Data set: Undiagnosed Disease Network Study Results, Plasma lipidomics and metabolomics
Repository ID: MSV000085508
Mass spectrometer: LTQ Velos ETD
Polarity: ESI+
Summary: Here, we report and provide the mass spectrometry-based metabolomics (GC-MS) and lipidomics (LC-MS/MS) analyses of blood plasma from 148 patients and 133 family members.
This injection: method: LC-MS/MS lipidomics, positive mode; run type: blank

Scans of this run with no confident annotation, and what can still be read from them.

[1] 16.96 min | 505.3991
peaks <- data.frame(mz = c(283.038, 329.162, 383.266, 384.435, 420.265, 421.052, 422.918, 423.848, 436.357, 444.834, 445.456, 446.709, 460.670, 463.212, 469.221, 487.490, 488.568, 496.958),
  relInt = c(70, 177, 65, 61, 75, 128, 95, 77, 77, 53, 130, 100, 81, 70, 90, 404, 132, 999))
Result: Tentative composition C30H53N2O4+. This scan alone may not settle the call. Much of the strong signal is not assigned to this ion.

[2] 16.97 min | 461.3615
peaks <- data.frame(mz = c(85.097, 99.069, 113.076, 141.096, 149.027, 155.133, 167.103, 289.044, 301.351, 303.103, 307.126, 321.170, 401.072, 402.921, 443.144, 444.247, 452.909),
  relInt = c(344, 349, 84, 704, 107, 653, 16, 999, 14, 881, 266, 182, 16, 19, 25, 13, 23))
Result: Tentative composition C29H49O4+. This scan alone may not settle the call. Much of the strong signal is not assigned to this ion.

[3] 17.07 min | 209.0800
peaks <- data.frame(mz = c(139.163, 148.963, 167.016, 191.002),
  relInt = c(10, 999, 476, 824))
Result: Likely siloxane background ion. This scan alone may not settle the call.

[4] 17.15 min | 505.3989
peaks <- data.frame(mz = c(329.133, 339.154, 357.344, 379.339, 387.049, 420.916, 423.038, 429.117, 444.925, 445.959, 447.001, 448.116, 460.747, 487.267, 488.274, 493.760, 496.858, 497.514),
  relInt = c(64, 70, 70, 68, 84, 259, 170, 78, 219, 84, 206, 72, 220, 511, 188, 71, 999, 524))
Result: Tentative composition C30H53N2O4+. This scan alone may not settle the call. Much of the strong signal is not assigned to this ion.

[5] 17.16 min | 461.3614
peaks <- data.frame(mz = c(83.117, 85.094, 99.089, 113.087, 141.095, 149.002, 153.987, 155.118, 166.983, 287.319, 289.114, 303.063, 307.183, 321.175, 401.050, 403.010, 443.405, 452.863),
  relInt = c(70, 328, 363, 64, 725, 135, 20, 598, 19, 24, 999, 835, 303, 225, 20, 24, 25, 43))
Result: Tentative composition C29H49O4+. This scan alone may not settle the call. Much of the strong signal is not assigned to this ion.

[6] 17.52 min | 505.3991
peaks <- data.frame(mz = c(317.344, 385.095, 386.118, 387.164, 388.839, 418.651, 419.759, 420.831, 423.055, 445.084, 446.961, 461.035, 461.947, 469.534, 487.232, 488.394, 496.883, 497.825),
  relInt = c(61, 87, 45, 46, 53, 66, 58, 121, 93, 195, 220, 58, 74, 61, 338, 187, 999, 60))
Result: Tentative composition C30H53N2O4+. This scan alone may not settle the call. Much of the strong signal is not assigned to this ion.

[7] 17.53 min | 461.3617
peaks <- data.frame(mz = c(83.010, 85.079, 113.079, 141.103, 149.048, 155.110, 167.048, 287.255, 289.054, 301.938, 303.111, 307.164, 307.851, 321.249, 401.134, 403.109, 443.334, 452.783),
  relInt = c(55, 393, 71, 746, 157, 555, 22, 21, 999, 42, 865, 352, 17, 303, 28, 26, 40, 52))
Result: Ion formula C29H49O4+; adduct and structure open. This scan alone may not settle the call. Much of the strong signal is not assigned to this ion.

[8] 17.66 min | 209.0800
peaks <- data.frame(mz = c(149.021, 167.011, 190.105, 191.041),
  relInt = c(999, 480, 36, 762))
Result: Tentative composition C11H13O4+. Much of the strong signal is not assigned to this ion.

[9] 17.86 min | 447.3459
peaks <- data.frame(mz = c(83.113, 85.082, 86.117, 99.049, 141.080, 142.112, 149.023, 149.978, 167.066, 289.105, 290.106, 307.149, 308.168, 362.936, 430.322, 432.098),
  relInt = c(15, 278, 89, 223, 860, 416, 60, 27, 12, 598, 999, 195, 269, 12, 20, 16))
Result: Tentative composition C28H47O4+. This scan alone may not settle the call. Much of the strong signal is not assigned to this ion.

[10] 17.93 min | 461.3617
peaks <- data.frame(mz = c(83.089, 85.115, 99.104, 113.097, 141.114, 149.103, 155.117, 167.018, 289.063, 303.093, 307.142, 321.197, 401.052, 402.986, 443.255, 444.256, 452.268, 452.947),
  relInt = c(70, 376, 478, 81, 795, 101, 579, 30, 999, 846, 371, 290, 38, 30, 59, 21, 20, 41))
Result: Ion formula C29H49O4+; adduct and structure open. This scan alone may not settle the call. Much of the strong signal is not assigned to this ion.

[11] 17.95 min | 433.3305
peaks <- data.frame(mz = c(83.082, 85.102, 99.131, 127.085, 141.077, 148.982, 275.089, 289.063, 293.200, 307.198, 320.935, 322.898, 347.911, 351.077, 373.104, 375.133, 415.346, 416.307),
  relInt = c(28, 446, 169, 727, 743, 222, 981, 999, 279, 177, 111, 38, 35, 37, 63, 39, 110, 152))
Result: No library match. No formula scored well. Neutral losses: NH3 to 416.307. Fragments with one fitting formula: 85.102 C6H13+.

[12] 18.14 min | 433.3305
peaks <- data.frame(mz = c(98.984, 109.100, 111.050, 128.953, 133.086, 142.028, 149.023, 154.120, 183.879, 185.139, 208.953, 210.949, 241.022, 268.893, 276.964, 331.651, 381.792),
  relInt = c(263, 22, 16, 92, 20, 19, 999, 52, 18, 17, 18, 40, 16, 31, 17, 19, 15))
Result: Tentative composition C27H45O4+.
Peak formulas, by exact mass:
  149.023: C8H5O3+
Candidates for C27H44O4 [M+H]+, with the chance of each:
  2-O-decyl 1-O-nonyl benzene-1,2-dicarboxylate, CCCCCCCCCCOC(=O)c1ccccc1C(=O)OCCCCCCCCC: 16%
  something else: 84%

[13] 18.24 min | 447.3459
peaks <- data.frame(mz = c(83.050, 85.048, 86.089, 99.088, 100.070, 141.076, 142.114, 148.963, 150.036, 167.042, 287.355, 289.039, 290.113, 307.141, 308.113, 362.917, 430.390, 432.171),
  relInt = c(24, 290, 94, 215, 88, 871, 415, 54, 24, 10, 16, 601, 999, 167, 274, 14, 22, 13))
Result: Tentative composition C28H47O4+. This scan alone may not settle the call. Much of the strong signal is not assigned to this ion.

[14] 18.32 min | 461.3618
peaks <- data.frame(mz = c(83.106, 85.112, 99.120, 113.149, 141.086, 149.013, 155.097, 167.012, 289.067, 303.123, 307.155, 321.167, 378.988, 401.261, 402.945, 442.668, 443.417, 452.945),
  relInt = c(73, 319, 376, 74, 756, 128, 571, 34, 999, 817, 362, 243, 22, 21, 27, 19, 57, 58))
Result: Ion formula C29H49O4+; adduct and structure open. This scan alone may not settle the call. Much of the strong signal is not assigned to this ion.

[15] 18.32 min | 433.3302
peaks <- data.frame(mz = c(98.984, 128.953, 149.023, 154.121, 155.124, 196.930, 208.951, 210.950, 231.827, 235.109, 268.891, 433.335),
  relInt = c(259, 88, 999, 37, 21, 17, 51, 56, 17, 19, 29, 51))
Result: Tentative composition C27H45O4+.
Peak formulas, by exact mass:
  433.335: C27H45O4+ precursor
  149.023: C8H5O3+
Candidates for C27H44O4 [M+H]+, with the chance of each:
  2-O-decyl 1-O-nonyl benzene-1,2-dicarboxylate, CCCCCCCCCCOC(=O)c1ccccc1C(=O)OCCCCCCCCC: 16%
  something else: 84%
